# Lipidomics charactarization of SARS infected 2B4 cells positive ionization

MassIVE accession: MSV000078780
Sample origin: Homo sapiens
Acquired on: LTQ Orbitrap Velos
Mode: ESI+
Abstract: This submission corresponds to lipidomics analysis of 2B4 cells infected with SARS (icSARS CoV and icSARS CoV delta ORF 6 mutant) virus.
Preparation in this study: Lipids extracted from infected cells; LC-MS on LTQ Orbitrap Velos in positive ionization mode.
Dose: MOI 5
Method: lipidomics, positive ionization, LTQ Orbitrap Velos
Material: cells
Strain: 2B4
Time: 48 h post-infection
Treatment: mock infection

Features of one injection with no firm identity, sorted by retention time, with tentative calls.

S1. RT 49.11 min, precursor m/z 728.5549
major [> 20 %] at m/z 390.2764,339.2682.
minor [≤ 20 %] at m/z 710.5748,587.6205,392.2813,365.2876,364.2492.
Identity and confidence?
Probably PE O-36:3, C41H78NO7P, as [M+H]+.

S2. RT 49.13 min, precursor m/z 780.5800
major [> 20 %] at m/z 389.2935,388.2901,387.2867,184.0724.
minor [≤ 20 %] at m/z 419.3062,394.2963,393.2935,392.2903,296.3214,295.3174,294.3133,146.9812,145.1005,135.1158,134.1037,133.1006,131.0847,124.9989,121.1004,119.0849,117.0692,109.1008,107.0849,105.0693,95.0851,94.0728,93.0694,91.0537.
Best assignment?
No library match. No formula scored well. Low-mass fragments fit 121.1004 C9H13+, 119.0849 C9H11+, 95.0851 C7H11+, 93.0694 C7H9+.

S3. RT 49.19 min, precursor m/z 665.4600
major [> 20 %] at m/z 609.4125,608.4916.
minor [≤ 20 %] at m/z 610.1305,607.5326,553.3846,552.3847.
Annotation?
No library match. Formula candidates: C38H65O9+ (57% of fragment height).

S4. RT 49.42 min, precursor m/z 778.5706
major [> 20 %] at m/z 392.2781 [C23H38NO4+],387.3207.
minor [≤ 20 %] at m/z 760.6009,637.5975,510.3033,418.3251,392.9578,294.2909.
Identity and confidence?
Best ion formula, uncertain: C45H81NO7P+. Class: Glycerophospholipids. A better scan would help confirm this.

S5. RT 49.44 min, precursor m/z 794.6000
major [> 20 %] at m/z 653.5762,184.0280 [C8H9O3P+•].
minor [≤ 20 %] at m/z 794.6021 [C46H85NO7P+ precursor],735.5648 [C44H80O6P+ loss of C2H5NO],734.6383,654.4136,652.7705,639.5726,526.3394,508.3876,185.0403.
Annotation?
Best ion formula, uncertain: C46H85NO7P+. A better scan would help confirm this.

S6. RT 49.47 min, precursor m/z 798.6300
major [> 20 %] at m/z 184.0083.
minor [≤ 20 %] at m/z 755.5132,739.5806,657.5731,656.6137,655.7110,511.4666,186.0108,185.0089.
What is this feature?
Best ion formula, uncertain: C46H89NO7P+. A better scan would help confirm this.

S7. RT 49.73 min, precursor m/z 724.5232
major [> 20 %] at m/z 364.2298,361.2610 [C22H35NO3+•].
minor [≤ 20 %] at m/z 706.5518,681.5004,600.5138,583.5316,364.8347,266.2403.
Best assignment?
Best ion formula, uncertain: C41H75NO7P+. Class: Glycerophospholipids. A better scan would help confirm this.

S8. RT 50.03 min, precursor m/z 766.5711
major [> 20 %] at m/z 625.5325,406.2987,389.2786 [C21H42O4P+],378.2336,184.0041.
minor [≤ 20 %] at m/z 749.5833,748.6091,723.4724,707.5180 [C41H74NO6P+•],611.5638,526.3195,512.3606,480.4360,392.2594,390.2508,378.8470,375.2484,361.2354 [C22H33O4+],280.2377,186.0778,184.9899.
Annotation?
Best ion formula, uncertain: C44H81NO7P+.

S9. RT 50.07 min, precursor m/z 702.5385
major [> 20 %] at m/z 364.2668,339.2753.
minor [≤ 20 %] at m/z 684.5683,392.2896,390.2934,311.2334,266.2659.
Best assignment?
Best ion formula, uncertain: C39H77NO7P+. A better scan would help confirm this.

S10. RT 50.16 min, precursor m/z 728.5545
major [> 20 %] at m/z 392.2902 [C20H43NO4P+],337.2564.
minor [≤ 20 %] at m/z 710.5869,587.6444,390.2661,365.2818,364.2559,339.2799.
Identity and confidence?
Best ion formula, uncertain: C41H79NO7P+.

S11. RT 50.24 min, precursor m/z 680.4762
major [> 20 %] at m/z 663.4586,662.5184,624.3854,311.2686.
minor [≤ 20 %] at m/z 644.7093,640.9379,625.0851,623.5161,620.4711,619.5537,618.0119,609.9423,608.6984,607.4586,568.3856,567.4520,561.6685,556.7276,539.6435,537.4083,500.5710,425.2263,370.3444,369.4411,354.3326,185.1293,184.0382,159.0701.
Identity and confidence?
Best ion formula, uncertain: C42H67NO4P+. This ion alone may not settle the call. Much of the strong signal is not assigned to this ion.

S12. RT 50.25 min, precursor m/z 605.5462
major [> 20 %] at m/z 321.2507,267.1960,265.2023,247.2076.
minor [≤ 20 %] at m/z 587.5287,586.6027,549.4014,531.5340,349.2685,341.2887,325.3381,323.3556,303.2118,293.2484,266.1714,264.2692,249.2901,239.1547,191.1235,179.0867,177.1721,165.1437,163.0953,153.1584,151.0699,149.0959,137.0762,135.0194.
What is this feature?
Best ion formula, uncertain: C39H73O4+. A better scan would help confirm this.

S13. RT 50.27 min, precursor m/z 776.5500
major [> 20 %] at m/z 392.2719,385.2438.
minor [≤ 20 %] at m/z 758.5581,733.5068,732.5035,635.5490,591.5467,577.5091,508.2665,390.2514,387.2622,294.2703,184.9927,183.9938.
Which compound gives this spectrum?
Best ion formula, uncertain: C45H79NO7P+. A better scan would help confirm this.

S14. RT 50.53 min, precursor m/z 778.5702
major [> 20 %] at m/z 392.2488,387.2667 [C28H35O+].
minor [≤ 20 %] at m/z 760.5585 [C45H79NO6P+ loss of H2O],637.5533 [C43H73O3+ loss of C2H8NO4P],510.2680,418.2767,394.2652,393.2532,390.2766,389.2626,361.2531,294.2695.
Which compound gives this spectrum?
Probably PE O-40:6, C45H80NO7P, as [M+H]+. A better scan would help confirm this.

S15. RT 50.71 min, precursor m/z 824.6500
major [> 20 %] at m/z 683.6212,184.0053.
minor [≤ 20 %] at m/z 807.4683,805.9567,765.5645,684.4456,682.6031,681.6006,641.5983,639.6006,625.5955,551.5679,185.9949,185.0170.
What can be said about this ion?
Best ion formula, uncertain: C48H91NO7P+. A better scan would help confirm this. Much of the strong signal is not assigned to this ion.
